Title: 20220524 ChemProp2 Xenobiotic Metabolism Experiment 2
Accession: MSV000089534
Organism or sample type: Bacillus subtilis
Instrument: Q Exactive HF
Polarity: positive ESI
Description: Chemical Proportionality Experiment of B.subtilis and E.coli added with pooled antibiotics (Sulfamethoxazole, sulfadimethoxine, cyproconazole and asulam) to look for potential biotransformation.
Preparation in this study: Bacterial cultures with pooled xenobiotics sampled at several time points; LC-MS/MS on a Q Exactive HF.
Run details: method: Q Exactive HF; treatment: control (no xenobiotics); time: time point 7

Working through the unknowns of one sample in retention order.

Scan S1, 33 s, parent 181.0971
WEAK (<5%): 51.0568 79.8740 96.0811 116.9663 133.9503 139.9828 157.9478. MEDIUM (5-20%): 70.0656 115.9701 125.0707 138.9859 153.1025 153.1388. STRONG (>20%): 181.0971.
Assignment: Best ion formula, uncertain: C9H13N2O2+. The call may need more than this one scan.

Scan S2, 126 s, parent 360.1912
WEAK (<5%): 97.0568 116.9633 268.7976. MEDIUM (5-20%): 74.0971 [C4H12N+] 116.0707 [C5H10NO2+] 120.0805 [C8H10N+] 224.8066 245.1285 [C14H17N2O2+] 263.1382. STRONG (>20%): 70.0658 [C4H8N+] 217.1337 [C13H17N2O+].
Assignment: Likely Pro-Phe-Pro, O=C(NC(Cc1ccccc1)C(=O)N1CCCC1C(=O)O)C1CCCN1 or a close isomer (C19H25N3O4, [M+H]+). Class: Polypeptides.
Candidates for C19H25N3O4 [M+H]+, with the chance of each: Pro-Phe-Pro, O=C(NC(Cc1ccccc1)C(=O)N1CCCC1C(=O)O)C1CCCN1: 0.75; Phe-Pro-Pro, NC(Cc1ccccc1)C(=O)N1CCCC1C(=O)N1CCCC1C(=O)O: 0.05; none of these: 0.20

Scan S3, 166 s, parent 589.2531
MEDIUM (5-20%): 51.0697 219.9702 219.9964 363.2025 [C18H27N4O4+]. STRONG (>20%): 306.1208.
Assignment: [2M+Na]+ of C16H17N3O2; a weak lead is cyclo(L-Trp-L-Pro), O=C1NC(Cc2c[nH]c3ccccc23)C(=O)N2CCCC12 or something close to it. Another ion of the same compound would help confirm this.

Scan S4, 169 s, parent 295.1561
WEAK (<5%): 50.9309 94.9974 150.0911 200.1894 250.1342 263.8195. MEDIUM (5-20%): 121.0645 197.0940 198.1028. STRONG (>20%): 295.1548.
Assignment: Precursor loses CH3NO to 250.1342. Low-mass fragments fit 150.0911 C9H12NO+, 121.0645 C8H9O+.

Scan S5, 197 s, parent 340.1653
MEDIUM (5-20%): 107.0490 [C7H7O+] 206.0936 218.0245 224.8145 233.1147 317.1152. STRONG (>20%): 234.1236 [C12H16N3O2+] 340.1661 [precursor].
Assignment: C19H22N3O3+; most likely C19H21N3O3 as [M+H]+. No structure assigned.

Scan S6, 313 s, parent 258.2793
WEAK (<5%): 71.0860 [C5H11+]. MEDIUM (5-20%): 57.0705 [C4H9+] 58.0657 [C3H8N+] 76.0763 [C3H10NO+]. STRONG (>20%): 218.2658 258.2792 [precursor].
Assignment: C16H36NO+; most likely C16H35NO as [M+H]+. No structure assigned.
Candidates for C16H35NO [M+H]+, with the chance of each: 3-tridecoxypropan-1-amine, CCCCCCCCCCCCCOCCCN: 0.24; none of these: 0.76

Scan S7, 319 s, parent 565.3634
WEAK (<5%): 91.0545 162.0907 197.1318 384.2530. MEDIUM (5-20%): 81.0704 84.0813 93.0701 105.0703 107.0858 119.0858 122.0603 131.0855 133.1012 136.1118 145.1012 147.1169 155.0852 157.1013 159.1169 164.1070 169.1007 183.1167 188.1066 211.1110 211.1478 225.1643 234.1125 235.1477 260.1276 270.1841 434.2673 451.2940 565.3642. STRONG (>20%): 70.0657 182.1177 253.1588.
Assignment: Low-mass fragments fit 164.1070 C10H14NO+, 159.1169 C12H15+, 157.1013 C12H13+, 155.0852 C12H11+, 147.1169 C11H15+, 145.1012 C11H13+, 136.1118 C9H14N+, 133.1012 C10H13+, 131.0855 C10H11+, 122.0603 C7H8NO+, 119.0858 C9H11+, 107.0858 C8H11+, 105.0703 C8H9+, 93.0701 C7H9+, 84.0813 C5H10N+, 81.0704 C6H9+.

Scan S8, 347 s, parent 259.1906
WEAK (<5%): 82.9454 91.8923 109.1011 [C8H13+] 177.1284 [C12H17O+] 184.1252 189.1277 [C13H17O+]. MEDIUM (5-20%): 55.0550 [C4H7+] 69.0704 [C5H9+] 71.0861 [C5H11+] 72.0896 83.0497 [C5H7O+] 83.0861 [C6H11+] 85.1017 [C6H13+] 86.1054 125.0960 [C8H13O+] 133.1009 [C10H13+] 149.0961 157.1019 [C12H13+] 159.1178 [C12H15+] 163.1117 [C11H15O+] 171.1166 [C13H15+] 173.1326 [C13H17+] 175.1123 [C12H15O+] 175.1482 [C13H19+] 185.1170 [C10H17O3+] 185.1330 199.1472 203.1439 241.1947. STRONG (>20%): 57.0706 [C4H9+] 101.0601 [C5H9O2+] 111.0443 [C6H7O2+] 129.0547 [C6H9O3+] 147.0650 [C6H11O4+].
Assignment: Likely Mono(2-ethylhexyl) adipate, CCCCC(CC)COC(=O)CCCCC(=O)O or a close isomer (C14H26O4, [M+H]+). Class: Fatty Acyls.
Candidates for C14H26O4 [M+H]+, with the chance of each: Mono(2-ethylhexyl) adipate, CCCCC(CC)COC(=O)CCCCC(=O)O: 0.39; Diisobutyl adipate, CC(C)COC(=O)CCCCC(=O)OCC(C)C: 0.04; none of these: 0.57

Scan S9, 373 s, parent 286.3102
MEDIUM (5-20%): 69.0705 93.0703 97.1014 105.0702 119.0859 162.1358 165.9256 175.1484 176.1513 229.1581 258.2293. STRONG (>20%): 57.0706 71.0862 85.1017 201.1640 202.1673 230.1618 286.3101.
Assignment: Best ion formula, uncertain: C18H40NO+.

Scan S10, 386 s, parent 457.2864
MEDIUM (5-20%): 53.0201 57.0704 [C4H9+] 64.9909 111.9046 224.9972 252.8760 364.7846 457.2859 [precursor]. STRONG (>20%): 222.0705 289.0992 [C16H18O3P+] 345.1621 [C20H26O3P+] 401.2238 [C24H34O3P+].
Assignment: Best ion formula, uncertain: C28H42O3P+.
Candidates for C28H41O3P [M+H]+, with the chance of each: CC(C)(C)c1cc(C(C)(C)C)c2op(O)oc3c(C(C)(C)C)cc(C(C)(C)C)cc3c2c1: 0.27; none of these: 0.73

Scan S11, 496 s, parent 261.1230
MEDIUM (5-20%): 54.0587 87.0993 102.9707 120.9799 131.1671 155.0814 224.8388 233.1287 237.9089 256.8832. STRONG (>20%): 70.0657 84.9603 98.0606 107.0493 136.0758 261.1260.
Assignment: Low-mass fragments fit 155.0814 C7H11N2O2+, 136.0758 C8H10NO+, 107.0493 C7H7O+, 98.0606 C5H8NO+.
